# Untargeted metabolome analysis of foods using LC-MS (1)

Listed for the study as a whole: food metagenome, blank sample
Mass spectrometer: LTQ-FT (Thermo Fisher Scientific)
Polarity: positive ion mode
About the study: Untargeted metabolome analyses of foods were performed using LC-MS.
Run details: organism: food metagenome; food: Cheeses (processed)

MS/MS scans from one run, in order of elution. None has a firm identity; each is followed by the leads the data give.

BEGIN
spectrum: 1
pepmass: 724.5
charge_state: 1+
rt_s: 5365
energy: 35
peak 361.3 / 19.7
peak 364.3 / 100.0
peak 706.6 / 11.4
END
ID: A weak lead: PE 36:3, C41H76NO8P, [M+H-H2O]+. This scan alone may not settle the call.

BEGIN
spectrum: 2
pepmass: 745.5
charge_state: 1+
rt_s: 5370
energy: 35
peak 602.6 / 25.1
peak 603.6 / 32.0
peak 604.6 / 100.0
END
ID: A weak lead: PC 32:3, C40H74NO8P, [M+NH4]+.

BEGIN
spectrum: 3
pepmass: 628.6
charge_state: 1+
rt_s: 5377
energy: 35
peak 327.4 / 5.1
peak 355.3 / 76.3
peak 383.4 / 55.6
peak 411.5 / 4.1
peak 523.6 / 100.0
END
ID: Best ion formula, uncertain: C37H74NO6+. This scan alone may not settle the call.

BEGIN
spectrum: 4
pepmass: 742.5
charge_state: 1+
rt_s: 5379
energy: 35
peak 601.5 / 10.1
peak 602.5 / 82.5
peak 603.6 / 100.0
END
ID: Best ion formula, uncertain: C41H77NO8P+. This scan alone may not settle the call.

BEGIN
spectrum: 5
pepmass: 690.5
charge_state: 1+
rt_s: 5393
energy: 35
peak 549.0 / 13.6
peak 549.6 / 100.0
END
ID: Likely inorganic or metal-containing ion. The spectrum may be mixed.

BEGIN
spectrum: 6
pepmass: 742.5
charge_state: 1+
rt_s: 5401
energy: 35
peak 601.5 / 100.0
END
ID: The ion is C41H77NO8P+. This scan alone may not settle the call.

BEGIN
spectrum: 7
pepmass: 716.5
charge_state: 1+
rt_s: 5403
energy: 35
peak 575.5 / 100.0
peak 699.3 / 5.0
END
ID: Best ion formula, uncertain: C39H75NO8P+. This scan alone may not settle the call.

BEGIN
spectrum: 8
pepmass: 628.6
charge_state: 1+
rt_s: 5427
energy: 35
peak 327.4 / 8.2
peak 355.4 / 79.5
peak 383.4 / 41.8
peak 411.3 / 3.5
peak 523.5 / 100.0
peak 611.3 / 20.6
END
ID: Best ion formula, uncertain: C37H74NO6+.

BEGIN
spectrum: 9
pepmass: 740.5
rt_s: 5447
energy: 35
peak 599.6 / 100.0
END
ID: Best ion formula, uncertain: C39H76NNaO8P+. Another ion of the same compound would help confirm this.

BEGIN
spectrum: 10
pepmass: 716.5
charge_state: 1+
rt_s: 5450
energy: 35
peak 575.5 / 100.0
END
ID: Best ion formula, uncertain: C39H75NO8P+. Likely class: Glycerophospholipids.

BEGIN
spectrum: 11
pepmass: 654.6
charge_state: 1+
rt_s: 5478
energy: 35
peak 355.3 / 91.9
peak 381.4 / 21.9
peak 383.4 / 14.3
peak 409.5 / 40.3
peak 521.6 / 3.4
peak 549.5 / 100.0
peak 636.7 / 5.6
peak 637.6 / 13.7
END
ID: Best ion formula, uncertain: C39H76NO6+.

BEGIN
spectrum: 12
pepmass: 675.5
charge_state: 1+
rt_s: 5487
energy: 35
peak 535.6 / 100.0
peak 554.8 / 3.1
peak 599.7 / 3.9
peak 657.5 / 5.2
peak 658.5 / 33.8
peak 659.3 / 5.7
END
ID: Likely inorganic or metal-containing ion. This scan alone may not settle the call.

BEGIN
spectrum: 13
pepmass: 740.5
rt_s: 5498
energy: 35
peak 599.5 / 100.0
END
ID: Best ion formula, uncertain: C41H75NO8P+. This scan alone may not settle the call.

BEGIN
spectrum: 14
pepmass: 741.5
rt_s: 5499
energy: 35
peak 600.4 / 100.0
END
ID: Best ion formula, uncertain: C41H75NO8P+. What was isolated is the M+1 isotope of that ion.

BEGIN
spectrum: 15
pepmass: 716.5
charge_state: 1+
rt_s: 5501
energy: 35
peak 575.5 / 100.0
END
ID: Best ion formula, uncertain: C39H75NO8P+. This scan alone may not settle the call.

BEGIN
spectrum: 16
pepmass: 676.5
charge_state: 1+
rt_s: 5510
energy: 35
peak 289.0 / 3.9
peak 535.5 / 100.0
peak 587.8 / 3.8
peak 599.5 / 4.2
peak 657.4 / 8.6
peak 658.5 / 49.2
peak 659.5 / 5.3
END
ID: Likely inorganic or metal-containing ion.

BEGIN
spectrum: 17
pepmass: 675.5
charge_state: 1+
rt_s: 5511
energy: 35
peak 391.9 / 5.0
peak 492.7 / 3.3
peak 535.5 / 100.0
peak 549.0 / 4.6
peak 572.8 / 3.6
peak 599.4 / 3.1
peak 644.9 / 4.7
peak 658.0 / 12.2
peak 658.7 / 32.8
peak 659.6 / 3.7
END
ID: Likely inorganic or metal-containing ion.

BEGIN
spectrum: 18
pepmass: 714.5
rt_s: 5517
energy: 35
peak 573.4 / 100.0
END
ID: Best ion formula, uncertain: C39H73NO8P+. This scan alone may not settle the call.

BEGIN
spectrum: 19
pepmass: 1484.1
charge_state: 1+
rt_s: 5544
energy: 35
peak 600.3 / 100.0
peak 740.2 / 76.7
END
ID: Best ion formula, uncertain: C82H153N2O16P2+. Another ion of the same compound would help confirm this.
